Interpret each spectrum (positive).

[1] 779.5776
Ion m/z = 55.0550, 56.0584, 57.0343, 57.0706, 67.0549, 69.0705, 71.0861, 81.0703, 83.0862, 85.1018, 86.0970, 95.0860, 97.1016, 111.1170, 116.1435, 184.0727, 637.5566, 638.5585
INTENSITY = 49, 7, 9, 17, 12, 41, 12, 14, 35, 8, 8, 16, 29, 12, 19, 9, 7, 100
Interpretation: Ion formula probably C45H81NO7P+. The selected precursor is its M+1 isotope peak. Observed at 542 s. CE 40.

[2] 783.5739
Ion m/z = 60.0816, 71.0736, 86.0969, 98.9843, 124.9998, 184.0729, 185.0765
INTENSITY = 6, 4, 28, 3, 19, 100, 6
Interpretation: Small ions: 86.0969 C5H12N+, 60.0816 C3H10N+. The spectrum may be mixed. Observed at 545 s. CE 40.

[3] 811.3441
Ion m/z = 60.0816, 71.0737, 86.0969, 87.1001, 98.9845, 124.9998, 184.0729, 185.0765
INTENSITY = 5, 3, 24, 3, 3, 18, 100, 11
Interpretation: Small ions: 86.0969 C5H12N+, 60.0816 C3H10N+. The spectrum may be mixed. Observed at 546 s. CE 40.

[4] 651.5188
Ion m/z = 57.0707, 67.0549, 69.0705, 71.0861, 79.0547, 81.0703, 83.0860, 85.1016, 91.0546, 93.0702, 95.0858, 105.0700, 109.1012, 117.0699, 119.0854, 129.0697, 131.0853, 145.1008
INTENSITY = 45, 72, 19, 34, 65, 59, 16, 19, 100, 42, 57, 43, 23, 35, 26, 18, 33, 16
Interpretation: Candidate ion formulas, none certain: C39H71O7+, score 0.64. Top candidate: [M+H]+ of C39H70O7. Assuming C39H71O7+: fragments: 145.1008 C11H13+, 131.0853 C10H11+, 129.0697 C10H9+, 119.0854 C9H11+, 117.0699 C9H9+, 109.1012 C8H13+, 105.0700 C8H9+, 95.0858 C7H11+, 93.0702 C7H9+, 91.0546 C7H7+, 85.1016 C6H13+, 83.0860 C6H11+, 81.0703 C6H9+, 79.0547 C6H7+, 71.0861 C5H11+, 69.0705 C5H9+, 67.0549 C5H7+, 57.0707 C4H9+. The spectrum may be mixed. Observed at 546 s. CE 40.

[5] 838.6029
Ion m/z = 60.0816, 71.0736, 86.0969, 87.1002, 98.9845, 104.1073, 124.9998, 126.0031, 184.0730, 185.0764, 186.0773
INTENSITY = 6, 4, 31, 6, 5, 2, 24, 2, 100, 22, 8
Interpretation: Small ions: 86.0969 C5H12N+, 60.0816 C3H10N+. The spectrum may be mixed. Observed at 548 s. CE 40.

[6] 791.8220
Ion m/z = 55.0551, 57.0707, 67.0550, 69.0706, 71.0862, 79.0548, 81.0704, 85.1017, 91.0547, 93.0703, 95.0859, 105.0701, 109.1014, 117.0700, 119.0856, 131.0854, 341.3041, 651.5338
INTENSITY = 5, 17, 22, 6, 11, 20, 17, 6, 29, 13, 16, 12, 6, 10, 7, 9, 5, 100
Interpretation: Small ions: 131.0854 C10H11+, 119.0856 C9H11+, 117.0700 C9H9+, 109.1014 C8H13+, 105.0701 C8H9+, 95.0859 C7H11+, 93.0703 C7H9+, 91.0547 C7H7+, 85.1017 C6H13+, 81.0704 C6H9+, 79.0548 C6H7+, 71.0862 C5H11+, 69.0706 C5H9+, 67.0550 C5H7+, 57.0707 C4H9+, 55.0551 C4H7+. Observed at 549 s. CE 40.

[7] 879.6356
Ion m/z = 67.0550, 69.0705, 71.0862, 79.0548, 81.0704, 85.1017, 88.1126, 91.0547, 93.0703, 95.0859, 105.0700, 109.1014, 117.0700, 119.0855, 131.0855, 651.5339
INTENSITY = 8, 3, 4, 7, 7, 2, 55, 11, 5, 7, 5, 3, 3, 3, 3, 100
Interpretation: Small ions: 95.0859 C7H11+, 93.0703 C7H9+, 91.0547 C7H7+, 88.1126 C5H14N+, 81.0704 C6H9+, 79.0548 C6H7+, 67.0550 C5H7+. The spectrum may be mixed. Observed at 549 s. CE 40.

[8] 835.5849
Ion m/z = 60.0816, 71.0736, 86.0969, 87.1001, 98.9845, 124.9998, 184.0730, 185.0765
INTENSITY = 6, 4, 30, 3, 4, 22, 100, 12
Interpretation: Small ions: 86.0969 C5H12N+, 60.0816 C3H10N+. The spectrum may be mixed. Observed at 550 s. CE 40.

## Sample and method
Organism or sample type: Mus musculus
Acquired on: Thermo Q Exactive Plus Orbitrap
Method: positive ion mode, reversed phase C18
Time: 2 weeks post-surgery
Treatment: transverse aortic constriction
Genotype: Fgf21 floxed control (wild type)
Material: heart
Run details: surgery: TAC
Project: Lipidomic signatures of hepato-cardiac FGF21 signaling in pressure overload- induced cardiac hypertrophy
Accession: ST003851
